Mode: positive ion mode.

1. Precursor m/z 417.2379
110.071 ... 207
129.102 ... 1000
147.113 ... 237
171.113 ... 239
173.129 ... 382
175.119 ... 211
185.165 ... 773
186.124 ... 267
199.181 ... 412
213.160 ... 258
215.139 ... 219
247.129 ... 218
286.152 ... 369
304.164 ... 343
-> Small ions: 173.129 C8H17N2O2+, 171.113 C8H15N2O2+, 147.113 C6H15N2O2+, 110.071 C5H8N3+. RT 39 s.

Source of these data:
Organism: Pseudomonas sp. OV529
Mass spectrometer: Q Exactive
Preparation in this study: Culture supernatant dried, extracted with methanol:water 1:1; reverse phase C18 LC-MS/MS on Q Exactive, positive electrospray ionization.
Sample metadata: extract: methanol-water (1:1); strain: Pseudomonas sp. OV529; material: culture supernatant; medium: R2A; method: C18 reverse phase, positive mode, Q Exactive
Project: Populus trees 153 microbial isolates
